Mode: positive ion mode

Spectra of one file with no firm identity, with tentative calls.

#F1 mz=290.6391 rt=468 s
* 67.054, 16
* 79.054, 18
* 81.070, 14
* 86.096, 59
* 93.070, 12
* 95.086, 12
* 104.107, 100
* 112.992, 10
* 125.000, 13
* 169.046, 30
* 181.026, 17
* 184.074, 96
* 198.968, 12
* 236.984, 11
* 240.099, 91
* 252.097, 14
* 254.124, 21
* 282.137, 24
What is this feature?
By mass alone: 86.096 C5H12N+, 81.070 C6H9+, 79.054 C6H7+, 67.054 C5H7+. No formula scored well. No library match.

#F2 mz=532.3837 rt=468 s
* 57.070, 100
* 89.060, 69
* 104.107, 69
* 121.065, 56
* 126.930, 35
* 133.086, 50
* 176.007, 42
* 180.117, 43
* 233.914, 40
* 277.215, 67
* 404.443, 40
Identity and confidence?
Ion formula probably C28H54NO8+.
Fragment ions: 277.215 C18H29O2+; 121.065 C8H9O+; 57.070 C4H9+

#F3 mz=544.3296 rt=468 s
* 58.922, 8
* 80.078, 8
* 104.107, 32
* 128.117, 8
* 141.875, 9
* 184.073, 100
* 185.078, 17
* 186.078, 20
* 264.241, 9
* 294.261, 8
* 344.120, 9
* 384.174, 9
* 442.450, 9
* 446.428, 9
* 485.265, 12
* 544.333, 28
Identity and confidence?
A weak lead: LPC 20:5, C28H48NO7P, [M+H]+. The selected precursor is its M+2 isotope peak.

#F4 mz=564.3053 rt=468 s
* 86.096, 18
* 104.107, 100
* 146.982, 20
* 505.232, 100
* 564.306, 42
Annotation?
Likely the lipid LPC 20:5 (C28H48NO7P, [M+Na]+).
Fragment ions: 564.306 precursor; 505.232 C25H39NaO7P+ loss of C3H9N; 146.982 C2H5NaO4P+; 104.107 C5H14NO+; 86.096 C5H12N+

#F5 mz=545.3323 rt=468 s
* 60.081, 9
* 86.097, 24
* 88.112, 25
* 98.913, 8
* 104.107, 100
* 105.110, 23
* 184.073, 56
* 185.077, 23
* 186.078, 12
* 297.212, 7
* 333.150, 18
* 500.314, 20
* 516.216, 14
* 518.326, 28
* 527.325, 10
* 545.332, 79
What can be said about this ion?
By mass alone: 104.107 C5H14NO+, 88.112 C5H14N+, 86.097 C5H12N+, 60.081 C3H10N+. Often a marker: 104.107 (choline); isomers are possible. Formula candidates: C29H45N4O6+ 0.16. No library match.

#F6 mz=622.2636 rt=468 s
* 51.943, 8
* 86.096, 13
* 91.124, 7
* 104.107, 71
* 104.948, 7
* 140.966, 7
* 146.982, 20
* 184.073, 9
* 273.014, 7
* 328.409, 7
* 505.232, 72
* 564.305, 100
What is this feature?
By mass alone: 104.107 C5H14NO+, 86.096 C5H12N+. Often a marker: 104.107 (choline); isomers are possible. No formula scored well. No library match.

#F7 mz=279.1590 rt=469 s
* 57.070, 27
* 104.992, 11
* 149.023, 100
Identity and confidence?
Tentatively Dibutyl phthalate, CCCCOC(=O)c1ccccc1C(=O)OCCCC or a related isomer (C16H22O4, [M+H]+). Likely class: Benzene and substituted derivatives.
Possible structures for C16H22O4 [M+H]+ (probability): Dibutyl phthalate, CCCCOC(=O)c1ccccc1C(=O)OCCCC: 0.55; Diisobutyl phthalate, CC(C)COC(=O)c1ccccc1C(=O)OCC(C)C: 0.11; none of these: 0.34
Fragment ions: 149.023 C8H5O3+; 57.070 C4H9+

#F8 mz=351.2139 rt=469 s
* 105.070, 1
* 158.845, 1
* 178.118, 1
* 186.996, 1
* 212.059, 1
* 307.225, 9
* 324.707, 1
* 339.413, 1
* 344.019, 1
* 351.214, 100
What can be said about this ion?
Ion formula probably C18H32NaO5+.
Fragment ions: 351.214 precursor; 307.225 C17H32NaO3+ loss of CO2; 105.070 C8H9+

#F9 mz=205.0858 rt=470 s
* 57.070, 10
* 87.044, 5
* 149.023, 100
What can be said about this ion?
Tentatively Monobutyl phthalate, CCCCOC(=O)c1ccccc1C(=O)O (C12H14O4, [M+H-H2O]+).
Possible structures for C12H14O4 [M+H-H2O]+ (probability): Monobutyl phthalate, CCCCOC(=O)c1ccccc1C(=O)O: 0.66; none of these: 0.34
Fragment ions: 149.023 C8H5O3+ loss of C4H8; 87.044 C4H7O2+; 57.070 C4H9+

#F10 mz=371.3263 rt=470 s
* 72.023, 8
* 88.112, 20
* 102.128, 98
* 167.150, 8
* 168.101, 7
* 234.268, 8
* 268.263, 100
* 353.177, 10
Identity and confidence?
Ion formula probably C21H43N2O3+.
Fragment ions: 268.263 C17H34NO+; 102.128 C6H16N+; 88.112 C5H14N+

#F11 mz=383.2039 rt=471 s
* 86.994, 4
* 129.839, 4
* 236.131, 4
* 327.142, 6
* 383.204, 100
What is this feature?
Tentatively Tributyl citrate, CCCCOC(=O)CC(O)(CC(=O)OCCCC)C(=O)OCCCC (C18H32O7, [M+Na]+).

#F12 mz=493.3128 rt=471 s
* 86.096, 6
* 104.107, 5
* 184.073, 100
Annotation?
By mass alone: 104.107 C5H14NO+, 86.096 C5H12N+. No formula scored well. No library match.

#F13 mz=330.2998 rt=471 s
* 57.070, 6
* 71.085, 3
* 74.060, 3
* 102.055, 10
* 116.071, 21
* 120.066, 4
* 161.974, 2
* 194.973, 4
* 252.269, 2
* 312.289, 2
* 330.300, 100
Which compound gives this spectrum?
[M+H]+ of C19H39NO3; probably CCCCCCCCCCCCCCCNC(C(=O)O)C(C)O or a near isomer.
Possible structures for C19H39NO3 [M+H]+ (probability): CCCCCCCCCCCCCCCNC(C(=O)O)C(C)O: 0.49; none of these: 0.51
Fragment ions: 330.300 precursor; 312.289 C19H38NO2+ loss of H2O; 252.269 C17H34N+ loss of C2H6O3; 120.066 C4H10NO3+; 116.071 C5H10NO2+; 102.055 C4H8NO2+; 74.060 C3H8NO+; 71.085 C5H11+; 57.070 C4H9+

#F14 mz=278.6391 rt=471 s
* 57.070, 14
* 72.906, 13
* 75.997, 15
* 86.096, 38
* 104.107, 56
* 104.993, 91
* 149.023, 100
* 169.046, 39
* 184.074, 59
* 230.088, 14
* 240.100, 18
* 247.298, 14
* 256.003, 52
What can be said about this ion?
By mass alone: 57.070 C4H9+. No formula scored well. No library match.

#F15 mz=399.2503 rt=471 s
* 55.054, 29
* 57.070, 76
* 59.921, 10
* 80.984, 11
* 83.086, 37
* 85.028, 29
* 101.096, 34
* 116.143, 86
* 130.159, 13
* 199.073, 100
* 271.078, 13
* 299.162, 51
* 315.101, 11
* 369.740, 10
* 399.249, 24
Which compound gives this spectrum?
[M+H]+ of C18H39O7P, probably Tri(butoxyethyl)phosphate, CCCCOCCOP(=O)(OCCOCCCC)OCCOCCCC. Likely class: Organic phosphoric acids and derivatives.
Possible structures for C18H39O7P [M+H]+ (probability): Tri(butoxyethyl)phosphate, CCCCOCCOP(=O)(OCCOCCCC)OCCOCCCC: 0.80; tris[2-(2-methylpropoxy)ethyl] phosphate, CC(C)COCCOP(=O)(OCCOCC(C)C)OCCOCC(C)C: 0.04; none of these: 0.16
Fragment ions: 399.249 precursor; 299.162 C12H28O6P+; 199.073 C6H16O5P+; 101.096 C6H13O+; 85.028 C4H5O2+; 83.086 C6H11+; 57.070 C4H9+; 55.054 C4H7+

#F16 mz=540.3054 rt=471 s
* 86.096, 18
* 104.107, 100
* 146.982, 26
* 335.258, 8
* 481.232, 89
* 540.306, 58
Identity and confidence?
Ion C26H48NNaO7P+, likely [M+Na]+ of C26H48NO7P; structure open. Likely class: Glycerophospholipids.
Fragment ions: 540.306 precursor; 481.232 C23H39NaO7P+ loss of C3H9N; 335.258 C21H35O3+; 146.982 C2H5NaO4P+; 104.107 C5H14NO+; 86.096 C5H12N+

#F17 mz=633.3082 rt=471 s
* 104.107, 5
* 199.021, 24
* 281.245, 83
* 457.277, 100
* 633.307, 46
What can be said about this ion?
Mass differences fit C6H8O6 to 457.277. No formula scored well. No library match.

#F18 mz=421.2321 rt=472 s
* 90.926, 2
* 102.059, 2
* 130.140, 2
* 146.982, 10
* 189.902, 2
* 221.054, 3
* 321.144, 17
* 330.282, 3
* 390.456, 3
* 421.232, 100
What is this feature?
Tentatively Tri(butoxyethyl)phosphate, CCCCOCCOP(=O)(OCCOCCCC)OCCOCCCC (C18H39O7P, [M+Na]+). Likely class: Organic phosphoric acids and derivatives.
Possible structures for C18H39O7P [M+Na]+ (probability): Tri(butoxyethyl)phosphate, CCCCOCCOP(=O)(OCCOCCCC)OCCOCCCC: 0.66; tris(4-ethoxybutyl) phosphate, CCOCCCCOP(=O)(OCCCCOCC)OCCCCOCC: 0.03; none of these: 0.31
Fragment ions: 421.232 precursor; 321.144 C12H27NaO6P+; 221.054 C6H15NaO5P+; 146.982 C2H5NaO4P+

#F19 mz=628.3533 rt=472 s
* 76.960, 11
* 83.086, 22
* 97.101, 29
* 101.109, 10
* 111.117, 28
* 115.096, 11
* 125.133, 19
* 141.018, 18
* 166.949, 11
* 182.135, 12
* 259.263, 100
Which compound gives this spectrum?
By mass alone: 141.018 C6H5O4+, 125.133 C9H17+, 111.117 C8H15+, 97.101 C7H13+, 83.086 C6H11+. No formula scored well. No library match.

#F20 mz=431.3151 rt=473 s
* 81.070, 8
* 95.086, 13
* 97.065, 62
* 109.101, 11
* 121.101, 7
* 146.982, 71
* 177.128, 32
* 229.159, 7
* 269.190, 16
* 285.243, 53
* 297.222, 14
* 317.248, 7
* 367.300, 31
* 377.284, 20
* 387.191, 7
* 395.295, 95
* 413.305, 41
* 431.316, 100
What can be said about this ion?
[M+H]+ of C27H42O4, probably CC(CCCC(C)C1CCC2C3C(O)CC4=CC(=O)CCC4(C)C3CCC12C)C(=O)O. Likely class: Steroids and steroid derivatives.
Possible structures for C27H42O4 [M+H]+ (probability): CC(CCCC(C)C1CCC2C3C(O)CC4=CC(=O)CCC4(C)C3CCC12C)C(=O)O: 0.83; CC(CCCC(C)C1C(O)CC2C3CC=C4CC(=O)CCC4(C)C3CCC21C)C(=O)O: 0.03; none of these: 0.14
Fragment ions: 431.316 precursor; 413.305 C27H41O3+ loss of H2O; 395.295 C27H39O2+ loss of 2 H2O; 377.284 C27H37O+ loss of 3 H2O; 367.300 C26H39O+ loss of CH2O2 + H2O; 317.248 C21H33O2+; 297.222 C21H29O+; 285.243 C17H33O3+; 269.190 C19H25O+; 229.159 C16H21O+; 177.128 C12H17O+; 121.101 C9H13+; 109.101 C8H13+; 97.065 C6H9O+; 95.086 C7H11+; 81.070 C6H9+

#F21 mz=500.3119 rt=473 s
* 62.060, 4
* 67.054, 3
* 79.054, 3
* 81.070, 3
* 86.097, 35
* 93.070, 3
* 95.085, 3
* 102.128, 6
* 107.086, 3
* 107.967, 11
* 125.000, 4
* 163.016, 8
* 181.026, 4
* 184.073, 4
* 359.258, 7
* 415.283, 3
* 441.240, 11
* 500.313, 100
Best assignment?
Ion formula probably C26H47NO6P+.
Fragment ions: 500.313 precursor; 441.240 C23H38O6P+ loss of C3H9N; 359.258 C23H35O3+; 184.073 C5H15NO4P+; 181.026 C5H10O5P+; 163.016 C5H8O4P+; 125.000 C2H6O4P+; 107.086 C8H11+; 102.128 C6H16N+; 95.085 C7H11+; 93.070 C7H9+; 86.097 C5H12N+; 81.070 C6H9+; 79.054 C6H7+; 67.054 C5H7+; 62.060 C2H8NO+

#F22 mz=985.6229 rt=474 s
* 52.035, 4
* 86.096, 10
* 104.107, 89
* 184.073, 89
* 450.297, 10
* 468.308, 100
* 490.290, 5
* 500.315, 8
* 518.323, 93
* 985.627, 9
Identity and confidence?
By mass alone: 104.107 C5H14NO+, 86.096 C5H12N+. Often a marker: 104.107 (choline); isomers are possible. No formula scored well. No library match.

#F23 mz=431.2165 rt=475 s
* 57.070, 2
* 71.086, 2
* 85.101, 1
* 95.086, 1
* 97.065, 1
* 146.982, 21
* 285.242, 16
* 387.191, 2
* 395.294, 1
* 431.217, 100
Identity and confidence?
Formula candidates: C19H37NaO7P+ 0.57. Top candidate: [M+Na]+ of C19H37O7P. Assuming C19H37NaO7P+: main product ions: 387.191 C17H33NaO6P+, 285.242 C17H33O3+, 146.982 C2H5NaO4P+, 97.065 C6H9O+, 95.086 C7H11+, 85.101 C6H13+, 71.086 C5H11+, 57.070 C4H9+. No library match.

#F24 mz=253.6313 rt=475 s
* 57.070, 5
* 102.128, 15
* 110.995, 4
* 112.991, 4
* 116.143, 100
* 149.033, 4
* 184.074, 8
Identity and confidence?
No formula scored well. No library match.

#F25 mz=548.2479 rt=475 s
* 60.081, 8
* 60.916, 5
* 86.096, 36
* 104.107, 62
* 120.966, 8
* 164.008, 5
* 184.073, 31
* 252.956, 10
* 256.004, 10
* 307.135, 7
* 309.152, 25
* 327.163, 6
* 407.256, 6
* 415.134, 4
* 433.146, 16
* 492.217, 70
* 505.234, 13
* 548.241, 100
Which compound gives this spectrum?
By mass alone: 104.107 C5H14NO+, 86.096 C5H12N+, 60.081 C3H10N+. Often a marker: 104.107 (choline); isomers are possible. No formula scored well. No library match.
